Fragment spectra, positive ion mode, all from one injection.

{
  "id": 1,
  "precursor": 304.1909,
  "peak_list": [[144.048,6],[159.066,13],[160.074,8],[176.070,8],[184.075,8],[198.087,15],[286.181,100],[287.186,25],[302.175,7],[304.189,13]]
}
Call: Ion formula probably C18H26NO3+. Retention time: 236 s.
Assigned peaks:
  160.074 = C10H10NO+
  176.070 = C10H10NO2+
  286.181 = C18H24NO2+
  304.189 = precursor

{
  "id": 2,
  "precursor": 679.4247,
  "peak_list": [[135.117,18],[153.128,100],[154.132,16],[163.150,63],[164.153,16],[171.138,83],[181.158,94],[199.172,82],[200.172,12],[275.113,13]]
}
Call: [M+H]+ of C34H62O13; a weak lead is CCCCCCCCCC(CC(=O)OC(CCCCCCC)CC(=O)O)OC1OC(C)C(O)C(O)C1OC1OC(C)C(O)C(O)C1O or something close to it. Retention time: 325 s.
Structure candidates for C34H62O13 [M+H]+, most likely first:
  CCCCCCCCCC(CC(=O)OC(CCCCCCC)CC(=O)O)OC1OC(C)C(O)C(O)C1OC1OC(C)C(O)C(O)C1O, p=0.18
  CCCCCCCCCC(CC(=O)O)OC(=O)CC(CCCCCCC)OC1OC(C)C(O)C(O)C1OC1OC(C)C(O)C(O)C1O, p=0.14
  other, p=0.68
Assigned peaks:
  135.117 = C10H15+
  153.128 = C10H17O+
  163.150 = C12H19+
  171.138 = C10H19O2+
  181.158 = C12H21O+
  199.172 = C12H23O2+
  275.113 = C12H19O7+

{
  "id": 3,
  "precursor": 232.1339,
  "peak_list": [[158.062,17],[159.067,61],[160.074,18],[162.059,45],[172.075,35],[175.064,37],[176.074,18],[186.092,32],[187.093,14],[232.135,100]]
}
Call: Ion C14H18NO2+, likely [M+H]+ of C14H17NO2; structure open. Retention time: 202 s.
Assigned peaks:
  158.062 = C10H8NO+
  172.075 = C11H10NO+
  186.092 = C12H12NO+
  232.135 = precursor

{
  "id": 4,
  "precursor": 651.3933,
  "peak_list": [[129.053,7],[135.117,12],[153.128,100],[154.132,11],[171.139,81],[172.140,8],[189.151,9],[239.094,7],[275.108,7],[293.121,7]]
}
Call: [M+H]+ of C32H58O13; a weak lead is Rha-Rha-C10-C10, CCCCCCCC(CC(=O)O)OC(=O)CC(CCCCCCC)OC1OC(C)C(O)C(O)C1OC1OC(C)C(O)C(O)C1O or something close to it. Retention time: 298 s.
Structure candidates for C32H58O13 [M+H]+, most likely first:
  Rha-Rha-C10-C10, CCCCCCCC(CC(=O)O)OC(=O)CC(CCCCCCC)OC1OC(C)C(O)C(O)C1OC1OC(C)C(O)C(O)C1O, p=0.61
  CCCCCCCC(CC(=O)O)OC(=O)CC(CCCCCCC)OC1OC(C)C(O)C(OC2OC(C)C(O)C(O)C2O)C1O, p=0.12
  other, p=0.27
Assigned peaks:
  135.117 = C10H15+
  153.128 = C10H17O+
  171.139 = C10H19O2+
  239.094 = C12H15O5+
  275.108 = C19H15O2+

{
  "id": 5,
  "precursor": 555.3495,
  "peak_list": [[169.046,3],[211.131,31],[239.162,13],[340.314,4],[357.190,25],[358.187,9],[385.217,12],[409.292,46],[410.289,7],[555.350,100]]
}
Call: [M+Na]+ of C28H52O9; a weak lead is CCCCCCCCCC(CC(=O)O)OC(=O)CC(CCCCCCC)OC1OC(C)C(O)C(O)C1O or something close to it. Retention time: 352 s.
Structure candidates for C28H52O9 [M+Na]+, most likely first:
  CCCCCCCCCC(CC(=O)O)OC(=O)CC(CCCCCCC)OC1OC(C)C(O)C(O)C1O, p=0.40
  CCCCCCCCCC(CC(=O)OC(CCCCCCC)CC(=O)O)OC1OC(C)C(O)C(O)C1O, p=0.15
  other, p=0.45
Assigned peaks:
  169.046 = C6H10NaO4+
  385.217 = C18H34NaO7+
  409.292 = C22H42NaO5+
  555.350 = precursor

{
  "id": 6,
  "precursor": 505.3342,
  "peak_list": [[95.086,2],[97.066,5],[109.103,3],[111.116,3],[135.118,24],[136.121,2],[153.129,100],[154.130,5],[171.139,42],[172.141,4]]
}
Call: [M+H]+ of C26H48O9; probably Rha-C10-C10, CCCCCCCC(CC(=O)O)OC(=O)CC(CCCCCCC)OC1OC(C)C(O)C(O)C1O or a near isomer. Class: Fatty Acyls. Retention time: 319 s.
Structure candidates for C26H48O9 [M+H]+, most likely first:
  Rha-C10-C10, CCCCCCCC(CC(=O)O)OC(=O)CC(CCCCCCC)OC1OC(C)C(O)C(O)C1O, p=0.79
  other, p=0.21
Assigned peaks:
  97.066 = C6H9O+
  135.118 = C10H15+
  153.129 = C10H17O+
  171.139 = C10H19O2+

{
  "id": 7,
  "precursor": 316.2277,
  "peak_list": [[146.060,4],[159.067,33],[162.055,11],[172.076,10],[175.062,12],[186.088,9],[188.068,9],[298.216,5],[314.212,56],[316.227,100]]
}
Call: Ion C20H30NO2+, likely [M+H]+ of C20H29NO2; structure open. Retention time: 304 s.

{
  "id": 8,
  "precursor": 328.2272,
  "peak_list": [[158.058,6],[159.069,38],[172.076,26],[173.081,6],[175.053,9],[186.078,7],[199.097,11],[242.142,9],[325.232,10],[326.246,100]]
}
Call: Ion C21H30NO2+, likely [M+H]+ of C21H29NO2; structure open. Some main peaks are unassigned, so the spectrum may be mixed. Retention time: 303 s.

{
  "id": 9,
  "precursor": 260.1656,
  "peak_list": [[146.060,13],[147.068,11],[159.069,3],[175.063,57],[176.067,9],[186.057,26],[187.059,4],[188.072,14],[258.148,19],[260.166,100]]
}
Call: Ion C16H22NO2+, likely [M+H]+ of C16H21NO2; structure open. Retention time: 258 s.
Structure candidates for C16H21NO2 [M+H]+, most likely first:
  2-heptyl-3-hydroxy-4(1H)-Quinolone, CCCCCCCc1nc2ccccc2c(O)c1O, p=0.38
  other, p=0.62
Assigned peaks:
  146.060 = C9H8NO+
  188.072 = C11H10NO2+
  260.166 = precursor

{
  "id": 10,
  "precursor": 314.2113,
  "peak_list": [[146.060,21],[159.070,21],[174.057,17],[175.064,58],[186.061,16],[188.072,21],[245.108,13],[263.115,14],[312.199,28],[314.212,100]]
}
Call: Ion formula probably C20H28NO2+. Retention time: 310 s.
Structure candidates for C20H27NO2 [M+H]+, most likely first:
  1-hydroxy-2-[(Z)-undec-4-enyl]quinolin-4-one, CCCCCCC=CCCCc1cc(=O)c2ccccc2n1O, p=0.19
  2-((Z)-undec-4'-enyl)-4-hydroxyquinoline N-oxide, CCCCCCC=CCCCc1cc(O)c2ccccc2[n+]1[O-], p=0.04
  other, p=0.77
Assigned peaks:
  146.060 = C9H8NO+
  188.072 = C11H10NO2+
  314.212 = precursor

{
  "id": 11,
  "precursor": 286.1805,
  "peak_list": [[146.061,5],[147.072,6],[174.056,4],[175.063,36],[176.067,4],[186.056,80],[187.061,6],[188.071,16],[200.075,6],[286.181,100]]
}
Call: Likely calcium adduct ion: CaC15H29NNa+. Retention time: 298 s.

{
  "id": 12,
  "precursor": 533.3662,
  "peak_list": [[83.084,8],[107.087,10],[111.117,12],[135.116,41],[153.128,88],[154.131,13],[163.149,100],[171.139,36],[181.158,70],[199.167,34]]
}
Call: Ion C28H53O9+, likely [M+H]+ of C28H52O9; structure open. Class: Fatty Acyls. A better scan would help confirm this. Retention time: 352 s.
Structure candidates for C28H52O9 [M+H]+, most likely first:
  CCCCCCCCCC(CC(=O)O)OC(=O)CC(CCCCCCC)OC1OC(C)C(O)C(O)C1O, p=0.19
  CCCCCCCCCC(CC(=O)OC(CCCCCCC)CC(=O)O)OC1OC(C)C(O)C(O)C1O, p=0.18
  other, p=0.63
Assigned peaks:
  83.084 = C6H11+
  107.087 = C8H11+
  111.117 = C8H15+
  135.116 = C10H15+
  153.128 = C10H17O+
  163.149 = C12H19+
  171.139 = C10H19O2+
  181.158 = C12H21O+
  199.167 = C12H23O2+

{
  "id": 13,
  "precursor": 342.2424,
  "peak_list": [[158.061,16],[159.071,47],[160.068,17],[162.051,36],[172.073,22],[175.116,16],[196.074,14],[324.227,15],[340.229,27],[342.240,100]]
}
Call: Ion formula probably C22H32NO2+. Retention time: 305 s.

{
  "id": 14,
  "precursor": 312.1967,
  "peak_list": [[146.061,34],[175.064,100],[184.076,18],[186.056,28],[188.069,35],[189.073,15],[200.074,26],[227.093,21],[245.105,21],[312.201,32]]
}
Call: Ion formula probably C20H26NO2+. Retention time: 307 s.
Assigned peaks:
  146.061 = C9H8NO+
  184.076 = C12H10NO+
  186.056 = C11H8NO2+
  188.069 = C11H10NO2+

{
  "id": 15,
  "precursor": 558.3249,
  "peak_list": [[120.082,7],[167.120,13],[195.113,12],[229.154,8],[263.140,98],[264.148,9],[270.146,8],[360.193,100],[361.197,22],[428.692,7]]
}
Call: Ion C29H44N5O6+, likely [M+H]+ of C29H43N5O6; structure open. A better scan would help confirm this. Retention time: 165 s.
Assigned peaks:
  120.082 = C8H10N+
  195.113 = C10H15N2O2+
  229.154 = C11H21N2O3+
  263.140 = C14H19N2O3+
  360.193 = C19H26N3O4+

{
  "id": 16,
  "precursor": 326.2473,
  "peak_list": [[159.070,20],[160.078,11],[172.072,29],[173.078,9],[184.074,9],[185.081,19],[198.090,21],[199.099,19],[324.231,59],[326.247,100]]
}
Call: Ion C22H32NO+, likely [M+H]+ of C22H31NO; structure open. Retention time: 307 s.

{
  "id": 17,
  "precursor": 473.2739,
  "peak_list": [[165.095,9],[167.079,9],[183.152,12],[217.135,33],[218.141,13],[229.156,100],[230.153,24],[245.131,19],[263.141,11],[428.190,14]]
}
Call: Ion C25H37N4O5+, likely [M+H]+ of C25H36N4O5; structure open. Class: Polypeptides. A better scan would help confirm this. Retention time: 167 s.
Structure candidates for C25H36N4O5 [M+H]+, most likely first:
  CCC(C)C(NC(=O)C1CCCN1C(=O)C(Cc1ccccc1)NC(=O)C1CCCN1)C(=O)O (in silico), p=0.15
  CC(C)CC(NC(=O)C1CCCN1C(=O)C(Cc1ccccc1)NC(=O)C1CCCN1)C(=O)O (in silico), p=0.03
  other, p=0.82
Assigned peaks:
  217.135 = C13H17N2O+
  229.156 = C11H21N2O3+

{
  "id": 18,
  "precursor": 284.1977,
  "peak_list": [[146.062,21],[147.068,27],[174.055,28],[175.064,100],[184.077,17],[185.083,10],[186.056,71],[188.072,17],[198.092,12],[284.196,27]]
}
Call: Likely calcium adduct ion: CaC13H30N3O+. Retention time: 277 s.

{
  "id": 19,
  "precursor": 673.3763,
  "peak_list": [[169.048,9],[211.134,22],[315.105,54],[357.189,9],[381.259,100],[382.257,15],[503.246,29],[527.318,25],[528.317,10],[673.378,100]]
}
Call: [M+Na]+ of C32H58O13; a weak lead is Rha-Rha-C10-C10, CCCCCCCC(CC(=O)O)OC(=O)CC(CCCCCCC)OC1OC(C)C(O)C(O)C1OC1OC(C)C(O)C(O)C1O or something close to it. Retention time: 298 s.
Structure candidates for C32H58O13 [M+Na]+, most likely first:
  Rha-Rha-C10-C10, CCCCCCCC(CC(=O)O)OC(=O)CC(CCCCCCC)OC1OC(C)C(O)C(O)C1OC1OC(C)C(O)C(O)C1O, p=0.63
  CCCCCCCC(CC(=O)O)OC(=O)CC(CCCCCCC)OC1OC(C)C(O)C(OC2OC(C)C(O)C(O)C2O)C1O, p=0.06
  CCCCCCCC(CC(=O)O)OC(=O)CC(CCCCCCC)OC1(OC2OC(C)C(O)C(O)C2O)COC(C)C(O)C1O, p=0.05
  CCCCCC(C)C(CC(=O)O)OC(=O)CC(OC1OC(C)C(O)C(O)C1OC1OC(C)C(O)C(O)C1O)C(C)CCCCC, p=0.04
  other, p=0.22
Assigned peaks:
  211.134 = C12H19O3+
  527.318 = C26H48NaO9+
  673.378 = precursor

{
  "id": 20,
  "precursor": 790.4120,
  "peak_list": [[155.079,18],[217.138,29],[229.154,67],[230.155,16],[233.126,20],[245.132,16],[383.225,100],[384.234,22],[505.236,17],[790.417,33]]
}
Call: Ion C41H56N7O9+, likely [M+H]+ of C41H55N7O9; structure open. Retention time: 180 s.
Structure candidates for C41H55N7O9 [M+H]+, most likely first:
  CCC(C)C(NC(=O)C1CCCN1C(=O)CNC(=O)C1CCCN1C(=O)C(Cc1ccccc1)NC(=O)C1CCCN1C(=O)C(N)Cc1ccc(O)cc1)C(=O)O, p=0.38
  CCC(C)C(NC(=O)C1CCCN1C(=O)C(Cc1ccccc1)NC(=O)C1CCCN1C(=O)CNC(=O)C1CCCN1C(=O)C(N)Cc1ccc(O)cc1)C(=O)O, p=0.13
  other, p=0.49
Assigned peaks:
  229.154 = C11H21N2O3+
  245.132 = C19H17+
  790.417 = precursor

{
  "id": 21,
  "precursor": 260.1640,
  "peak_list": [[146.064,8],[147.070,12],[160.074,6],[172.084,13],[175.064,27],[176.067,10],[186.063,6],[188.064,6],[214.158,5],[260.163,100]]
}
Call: [M+H]+ of C16H21NO2; a weak lead is 2-heptyl-3-hydroxy-4(1H)-Quinolone, CCCCCCCc1nc2ccccc2c(O)c1O or something close to it. Retention time: 335 s.

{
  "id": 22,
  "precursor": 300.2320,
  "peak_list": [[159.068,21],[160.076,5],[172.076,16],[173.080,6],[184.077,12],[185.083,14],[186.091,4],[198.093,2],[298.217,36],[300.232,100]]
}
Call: Composition C20H30NO+; not identified further. Retention time: 304 s.

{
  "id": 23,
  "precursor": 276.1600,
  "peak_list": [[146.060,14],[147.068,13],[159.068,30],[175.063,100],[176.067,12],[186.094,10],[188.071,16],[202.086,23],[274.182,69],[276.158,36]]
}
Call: Ion C16H22NO3+, likely [M+H]+ of C16H21NO3; structure open. Retention time: 254 s.
Structure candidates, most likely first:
  2-heptyl-1,3-dihydroxyquinolin-4-one, CCCCCCCc1c(O)c(=O)c2ccccc2n1O as [M+H]+, p=0.14
  1-hydroxy-2-(7-hydroxyheptyl)quinolin-1-ium-4-ol, OCCCCCCCc1cc(O)c2ccccc2[n+]1O as [M+H]+, p=0.11
  3-hydroxy-2-(7-hydroxyheptyl)-1H-quinolin-4-one, OCCCCCCCc1nc2ccccc2c(O)c1O as [M+H]+ (in silico), p=0.11
  other, p=0.64
Assigned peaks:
  146.060 = C9H8NO+
  188.071 = C11H10NO2+
  202.086 = C12H12NO2+
  276.158 = precursor

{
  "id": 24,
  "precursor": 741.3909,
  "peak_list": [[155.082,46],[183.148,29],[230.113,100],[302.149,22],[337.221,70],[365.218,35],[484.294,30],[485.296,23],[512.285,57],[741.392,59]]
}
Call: [M+H]+ of C36H52N8O9; a weak lead is CCC(C)C(NC(=O)C1CCCN1C(=O)CNC(=O)C1CCCN1C(=O)C(N)Cc1ccccc1)C(=O)N1CCCC1C(=O)NC(CC(N)=O)C(=O)O or something close to it. Retention time: 161 s.
Structure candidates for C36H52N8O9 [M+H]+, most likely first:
  CCC(C)C(NC(=O)C1CCCN1C(=O)CNC(=O)C1CCCN1C(=O)C(N)Cc1ccccc1)C(=O)N1CCCC1C(=O)NC(CC(N)=O)C(=O)O, p=0.52
  CC(C)CC(NC(=O)C1CCCN1C(=O)CNC(=O)C1CCCN1C(=O)C(N)Cc1ccccc1)C(=O)N1CCCC1C(=O)NC(CC(N)=O)C(=O)O (in silico), p=0.03
  other, p=0.45
Assigned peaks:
  155.082 = C7H11N2O2+
  183.148 = C10H19N2O+
  741.392 = precursor

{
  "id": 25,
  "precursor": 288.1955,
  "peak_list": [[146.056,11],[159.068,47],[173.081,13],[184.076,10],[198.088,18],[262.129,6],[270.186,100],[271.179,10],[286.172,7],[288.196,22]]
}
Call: Ion formula probably C18H26NO2+. A better scan would help confirm this. Retention time: 227 s.
Assigned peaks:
  270.186 = C18H24NO+
  288.196 = precursor

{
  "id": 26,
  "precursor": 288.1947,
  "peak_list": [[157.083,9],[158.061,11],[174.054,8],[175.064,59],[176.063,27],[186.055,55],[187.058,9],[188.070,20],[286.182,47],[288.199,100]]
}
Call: Composition C18H26NO2+; not identified further. Retention time: 358 s.

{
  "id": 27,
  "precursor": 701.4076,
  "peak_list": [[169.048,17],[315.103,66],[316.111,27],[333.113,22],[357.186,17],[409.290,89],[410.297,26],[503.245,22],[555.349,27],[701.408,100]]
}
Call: [M+Na]+ of C34H62O13; a weak lead is CCCCCCCCCC(CC(=O)O)OC(=O)CC(CCCCCCC)OC1OC(C)C(O)C(O)C1OC1OC(C)C(O)C(O)C1O or something close to it. Class: Fatty Acyls. Retention time: 325 s.
Structure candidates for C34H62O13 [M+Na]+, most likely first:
  CCCCCCCCCC(CC(=O)O)OC(=O)CC(CCCCCCC)OC1OC(C)C(O)C(O)C1OC1OC(C)C(O)C(O)C1O, p=0.38
  other, p=0.62
Assigned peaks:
  555.349 = C28H52NaO9+
  701.408 = precursor

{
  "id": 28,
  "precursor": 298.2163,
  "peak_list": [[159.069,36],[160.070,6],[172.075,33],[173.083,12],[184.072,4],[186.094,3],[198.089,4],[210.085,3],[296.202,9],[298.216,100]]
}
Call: [M+H]+ of C20H27NO; a weak lead is CCCCCCCCC=CCc1cc(=O)c2ccccc2[nH]1 or something close to it. Retention time: 273 s.
Structure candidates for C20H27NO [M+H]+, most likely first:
  CCCCCCCCC=CCc1cc(=O)c2ccccc2[nH]1, p=0.50
  2-[(E)-dec-1-enyl]-1-methylquinolin-4-one, CCCCCCCCC=Cc1cc(=O)c2ccccc2n1C, p=0.06
  2-octyl-1-prop-1-enylquinolin-4-one, CC=Cn1c(CCCCCCCC)cc(=O)c2ccccc21, p=0.04
  other, p=0.40
Assigned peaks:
  172.075 = C11H10NO+
  198.089 = C13H12NO+
  298.216 = precursor

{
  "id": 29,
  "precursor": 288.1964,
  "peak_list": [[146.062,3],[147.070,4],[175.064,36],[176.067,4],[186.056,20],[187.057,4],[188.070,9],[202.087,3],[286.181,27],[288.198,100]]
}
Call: Composition C18H26NO2+; not identified further. Retention time: 289 s.

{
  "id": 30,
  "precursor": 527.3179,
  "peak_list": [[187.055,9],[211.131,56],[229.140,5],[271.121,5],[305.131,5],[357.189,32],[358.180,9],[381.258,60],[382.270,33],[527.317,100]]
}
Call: [M+Na]+ of C26H48O9; probably Rha-C10-C10, CCCCCCCC(CC(=O)O)OC(=O)CC(CCCCCCC)OC1OC(C)C(O)C(O)C1O or a near isomer. Retention time: 314 s.
Structure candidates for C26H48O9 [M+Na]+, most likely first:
  Rha-C10-C10, CCCCCCCC(CC(=O)O)OC(=O)CC(CCCCCCC)OC1OC(C)C(O)C(O)C1O, p=0.75
  other, p=0.25
Assigned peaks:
  229.140 = C10H22NaO4+
  381.258 = C20H38NaO5+
  527.317 = precursor

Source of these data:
Source: Pseudomonas aeruginosa
MS platform: microTOF LC
Study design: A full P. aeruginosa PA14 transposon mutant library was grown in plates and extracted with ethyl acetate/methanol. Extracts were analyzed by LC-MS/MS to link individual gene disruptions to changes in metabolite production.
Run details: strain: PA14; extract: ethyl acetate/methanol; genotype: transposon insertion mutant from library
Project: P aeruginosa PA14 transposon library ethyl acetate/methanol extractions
